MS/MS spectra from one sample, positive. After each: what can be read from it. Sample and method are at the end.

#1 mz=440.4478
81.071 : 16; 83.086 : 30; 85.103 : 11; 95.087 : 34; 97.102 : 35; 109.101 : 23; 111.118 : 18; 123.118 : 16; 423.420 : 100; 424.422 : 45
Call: By mass alone: 109.101 C8H13+, 97.102 C7H13+, 83.086 C6H11+. RT = 406 s

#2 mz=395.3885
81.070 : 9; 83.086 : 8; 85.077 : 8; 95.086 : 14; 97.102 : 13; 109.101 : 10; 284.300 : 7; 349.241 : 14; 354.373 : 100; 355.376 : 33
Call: Ion formula probably C26H51O2+. This spectrum alone may not be enough to confirm it. Much of the strong signal is not assigned to this ion. RT = 383 s

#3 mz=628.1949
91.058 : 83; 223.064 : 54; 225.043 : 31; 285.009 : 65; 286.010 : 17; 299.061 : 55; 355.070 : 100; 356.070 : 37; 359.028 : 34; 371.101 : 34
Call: Reads as siloxane background ion. RT = 375 s

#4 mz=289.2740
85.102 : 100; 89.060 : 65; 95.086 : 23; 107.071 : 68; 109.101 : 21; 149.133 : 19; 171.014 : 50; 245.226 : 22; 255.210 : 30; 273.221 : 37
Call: By mass alone: 107.071 C4H11O3+, 89.060 C4H9O2+, 85.102 C6H13+. Possible markers: 89.060 (polyethylene glycol unit). Tentative formulas, best first: C17H37O3+ (51% of fragment height). RT = 336 s

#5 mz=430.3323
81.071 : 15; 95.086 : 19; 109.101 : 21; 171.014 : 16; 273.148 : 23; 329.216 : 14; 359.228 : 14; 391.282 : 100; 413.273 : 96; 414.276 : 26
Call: Ion formula probably C27H44NO3+. This scan alone may not settle the call. Much of the strong signal is not assigned to this ion. RT = 343 s

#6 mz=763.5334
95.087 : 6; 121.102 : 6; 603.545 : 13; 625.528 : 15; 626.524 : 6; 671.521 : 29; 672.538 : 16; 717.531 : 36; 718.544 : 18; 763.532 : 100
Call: Ion formula probably C42H76NaO10+. RT = 425 s.
Peak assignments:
  763.532 = C42H76NaO10+ (precursor)
  717.531 = C41H74NaO8+ loss of CH2O2
  671.521 = C40H72NaO6+ loss of C2H4O4
  626.524 = C39H71NaO4+•
  121.102 = C9H13+
  95.087 = C7H11+

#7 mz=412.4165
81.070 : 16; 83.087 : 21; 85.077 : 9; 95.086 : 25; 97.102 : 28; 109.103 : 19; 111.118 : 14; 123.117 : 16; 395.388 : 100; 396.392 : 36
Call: By mass alone: 123.117 C9H15+, 97.102 C7H13+, 95.086 C7H11+, 81.070 C6H9+. RT = 384 s

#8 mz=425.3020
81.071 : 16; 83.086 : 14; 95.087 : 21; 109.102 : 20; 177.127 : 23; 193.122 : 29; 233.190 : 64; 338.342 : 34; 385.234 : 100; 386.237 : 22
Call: By mass alone: 109.102 C8H13+, 83.086 C6H11+, 81.071 C6H9+. RT = 352 s

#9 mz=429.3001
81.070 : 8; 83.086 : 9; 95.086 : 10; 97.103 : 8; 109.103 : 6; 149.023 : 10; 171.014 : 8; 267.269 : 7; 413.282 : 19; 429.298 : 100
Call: By mass alone: 95.086 C7H11+, 83.086 C6H11+, 81.070 C6H9+. RT = 346 s

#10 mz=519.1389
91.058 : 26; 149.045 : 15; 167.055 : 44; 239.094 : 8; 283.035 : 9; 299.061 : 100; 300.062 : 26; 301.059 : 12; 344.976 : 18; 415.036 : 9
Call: Reads as siloxane background ion. RT = 317 s

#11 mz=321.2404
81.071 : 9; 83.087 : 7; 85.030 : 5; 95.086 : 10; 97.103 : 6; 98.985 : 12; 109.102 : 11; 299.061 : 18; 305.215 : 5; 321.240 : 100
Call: Ion formula probably C18H34NaO3+. This spectrum alone may not be enough to confirm it. RT = 367 s

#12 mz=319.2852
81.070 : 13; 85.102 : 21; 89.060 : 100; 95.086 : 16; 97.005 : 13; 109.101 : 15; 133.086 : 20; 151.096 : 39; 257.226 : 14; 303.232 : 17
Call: Likely Triethylene Glycol Monododecyl Ether, CCCCCCCCCCCCOCCOCCOCCO or a close isomer (C18H38O4, [M+H]+). Likely class: Organooxygen compounds. RT = 335 s.
Chance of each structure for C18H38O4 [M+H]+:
  Triethylene Glycol Monododecyl Ether, CCCCCCCCCCCCOCCOCCOCCO (72%)
  something else (28%)
Peak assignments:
  151.096 = C6H15O4+
  109.101 = C8H13+
  95.086 = C7H11+
  85.102 = C6H13+
  81.070 = C6H9+

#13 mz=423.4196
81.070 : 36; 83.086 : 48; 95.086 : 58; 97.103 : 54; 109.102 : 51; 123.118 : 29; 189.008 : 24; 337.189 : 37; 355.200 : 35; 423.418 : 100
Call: By mass alone: 109.102 C8H13+, 95.086 C7H11+, 83.086 C6H11+, 81.070 C6H9+. RT = 406 s

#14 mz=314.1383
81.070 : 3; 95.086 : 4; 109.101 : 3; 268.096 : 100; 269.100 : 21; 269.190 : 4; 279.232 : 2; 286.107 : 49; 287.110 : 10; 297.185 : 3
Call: The ion is C18H20NO4+. RT = 318 s

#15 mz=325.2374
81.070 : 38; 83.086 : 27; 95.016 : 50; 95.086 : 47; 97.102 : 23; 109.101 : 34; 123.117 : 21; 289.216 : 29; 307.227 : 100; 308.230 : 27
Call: Ion C19H33O4+, likely [M+H]+ of C19H32O4; structure open. RT = 323 s.
Peak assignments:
  307.227 = C19H31O3+ loss of H2O
  289.216 = C19H29O2+ loss of 2 H2O
  123.117 = C9H15+
  109.101 = C8H13+
  97.102 = C7H13+
  95.086 = C7H11+
  83.086 = C6H11+
  81.070 = C6H9+

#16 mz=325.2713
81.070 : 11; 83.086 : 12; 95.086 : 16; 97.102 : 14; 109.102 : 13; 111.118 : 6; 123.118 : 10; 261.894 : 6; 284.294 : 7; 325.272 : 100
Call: By mass alone: 109.102 C8H13+, 97.102 C7H13+, 95.086 C7H11+, 83.086 C6H11+, 81.070 C6H9+. RT = 348 s

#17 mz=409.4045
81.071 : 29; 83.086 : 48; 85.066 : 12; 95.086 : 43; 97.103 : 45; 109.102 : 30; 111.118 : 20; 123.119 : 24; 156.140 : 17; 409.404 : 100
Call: By mass alone: 109.102 C8H13+, 95.086 C7H11+, 83.086 C6H11+, 81.071 C6H9+. RT = 394 s

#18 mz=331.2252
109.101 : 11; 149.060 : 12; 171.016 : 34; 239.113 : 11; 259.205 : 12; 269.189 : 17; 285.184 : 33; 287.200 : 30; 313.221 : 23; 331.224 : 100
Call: Losses from the precursor: C2H6O to 285.184. By mass alone: 109.101 C8H13+. RT = 317 s

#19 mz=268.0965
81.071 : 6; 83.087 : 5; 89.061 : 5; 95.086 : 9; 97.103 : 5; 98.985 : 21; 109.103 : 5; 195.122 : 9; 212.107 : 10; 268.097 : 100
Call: Ion formula probably C16H14NO3+. This spectrum alone may not be enough to confirm it. RT = 354 s

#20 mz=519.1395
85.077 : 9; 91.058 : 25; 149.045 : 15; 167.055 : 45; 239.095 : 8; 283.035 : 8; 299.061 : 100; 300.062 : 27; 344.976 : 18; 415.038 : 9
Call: Reads as siloxane background ion. RT = 362 s

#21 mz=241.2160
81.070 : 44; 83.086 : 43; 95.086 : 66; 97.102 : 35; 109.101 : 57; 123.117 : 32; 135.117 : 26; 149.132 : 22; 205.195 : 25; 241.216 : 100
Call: Ion C15H29O2+, likely [M+H]+ of C15H28O2; structure open. RT = 315 s.
Peak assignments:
  241.216 = C15H29O2+ (precursor)
  205.195 = C15H25+ loss of 2 H2O
  123.117 = C9H15+
  109.101 = C8H13+
  97.102 = C7H13+
  95.086 = C7H11+
  83.086 = C6H11+
  81.070 = C6H9+

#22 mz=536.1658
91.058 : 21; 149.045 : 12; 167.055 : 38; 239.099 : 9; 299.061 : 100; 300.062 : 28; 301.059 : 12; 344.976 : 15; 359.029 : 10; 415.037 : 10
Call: Reads as siloxane background ion. RT = 353 s

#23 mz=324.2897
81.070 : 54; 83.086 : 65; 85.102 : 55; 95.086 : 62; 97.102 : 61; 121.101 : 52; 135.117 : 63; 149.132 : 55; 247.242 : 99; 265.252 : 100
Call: The ion is C20H38NO2+. RT = 330 s.
Peak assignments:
  247.242 = C18H31+ loss of C2H7NO2
  149.132 = C11H17+
  135.117 = C10H15+
  121.101 = C9H13+
  97.102 = C7H13+
  95.086 = C7H11+
  85.102 = C6H13+
  83.086 = C6H11+
  81.070 = C6H9+

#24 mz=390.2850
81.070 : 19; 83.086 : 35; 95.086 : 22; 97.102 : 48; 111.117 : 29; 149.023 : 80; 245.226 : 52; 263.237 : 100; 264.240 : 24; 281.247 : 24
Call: Ion formula probably C20H40NO6+. This spectrum alone may not be enough to confirm it. RT = 323 s.
Peak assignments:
  263.237 = C18H31O+
  245.226 = C18H29+
  149.023 = C8H5O3+
  111.117 = C8H15+
  97.102 = C7H13+
  95.086 = C7H11+
  83.086 = C6H11+
  81.070 = C6H9+

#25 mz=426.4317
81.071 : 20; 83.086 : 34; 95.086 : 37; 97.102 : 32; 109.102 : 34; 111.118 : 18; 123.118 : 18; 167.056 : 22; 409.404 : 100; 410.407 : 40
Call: By mass alone: 109.102 C8H13+, 97.102 C7H13+, 95.086 C7H11+, 83.086 C6H11+, 81.071 C6H9+. RT = 393 s

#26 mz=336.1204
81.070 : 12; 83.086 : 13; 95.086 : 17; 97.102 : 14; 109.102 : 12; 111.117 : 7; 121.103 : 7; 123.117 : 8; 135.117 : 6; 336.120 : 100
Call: Likely Coumarin 314, CCOC(=O)c1cc2cc3c4c(c2oc1=O)CCCN4CCC3 (C18H19NO4, [M+Na]+). Likely class: Coumarins and derivatives. This ion alone may not settle the call. RT = 350 s.
Peak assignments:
  336.120 = C18H19NNaO4+ (precursor)
  135.117 = C10H15+
  123.117 = C9H15+
  111.117 = C8H15+
  109.102 = C8H13+
  97.102 = C7H13+
  95.086 = C7H11+
  83.086 = C6H11+
  81.070 = C6H9+

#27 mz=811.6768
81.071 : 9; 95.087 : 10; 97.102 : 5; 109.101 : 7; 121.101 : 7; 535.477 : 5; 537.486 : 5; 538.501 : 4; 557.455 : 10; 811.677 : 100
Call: Ion formula probably C50H92NaO6+. RT = 364 s

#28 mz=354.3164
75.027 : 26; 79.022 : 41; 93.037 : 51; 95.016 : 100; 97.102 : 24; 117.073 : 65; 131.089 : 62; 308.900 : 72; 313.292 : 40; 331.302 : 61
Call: By mass alone: 97.102 C7H13+. RT = 368 s

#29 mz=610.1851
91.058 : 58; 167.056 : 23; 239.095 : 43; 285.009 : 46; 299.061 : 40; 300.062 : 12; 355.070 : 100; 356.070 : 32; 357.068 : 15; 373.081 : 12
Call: Reads as siloxane background ion. RT = 361 s

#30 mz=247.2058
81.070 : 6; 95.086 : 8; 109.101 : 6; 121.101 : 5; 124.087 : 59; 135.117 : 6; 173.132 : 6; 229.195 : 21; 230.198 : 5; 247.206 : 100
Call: The ion is C17H27O+. May be an in-source fragment. RT = 333 s

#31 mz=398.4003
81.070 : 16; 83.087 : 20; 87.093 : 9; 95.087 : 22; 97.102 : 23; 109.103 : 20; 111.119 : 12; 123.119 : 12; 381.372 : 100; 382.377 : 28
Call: Tentative formulas, best first: C25H52NO2+ (34% of fragment height). The first would be C25H51NO2 as [M+H]+. If C25H52NO2+: assigned ions: 381.372 C25H49O2+, 97.102 C7H13+, 81.070 C6H9+. RT = 376 s

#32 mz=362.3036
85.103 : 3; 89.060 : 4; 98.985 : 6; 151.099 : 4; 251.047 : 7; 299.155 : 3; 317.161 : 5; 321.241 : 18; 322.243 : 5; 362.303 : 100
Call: The ion is C21H41NNaO2+. This ion alone may not settle the call. RT = 340 s

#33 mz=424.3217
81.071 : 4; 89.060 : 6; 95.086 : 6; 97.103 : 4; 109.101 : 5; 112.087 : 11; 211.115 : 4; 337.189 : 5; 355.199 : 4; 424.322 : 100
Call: By mass alone: 112.087 C5H10N3+, 109.101 C8H13+, 95.086 C7H11+, 89.060 C4H9O2+. Possible markers: 89.060 (polyethylene glycol unit). RT = 357 s

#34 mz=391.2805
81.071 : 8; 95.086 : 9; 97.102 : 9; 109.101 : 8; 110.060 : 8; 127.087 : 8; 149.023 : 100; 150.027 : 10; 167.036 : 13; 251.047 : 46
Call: By mass alone: 127.087 C6H11N2O+, 110.060 C6H8NO+, 109.101 C8H13+, 97.102 C7H13+, 95.086 C7H11+, 81.071 C6H9+. RT = 345 s

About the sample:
Instrument: Q Exactive
Preparation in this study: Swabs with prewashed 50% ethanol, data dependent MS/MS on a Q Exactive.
Sample: run type: pooled QC
Dataset: MS Group 4 Person 4.1 through 4.4
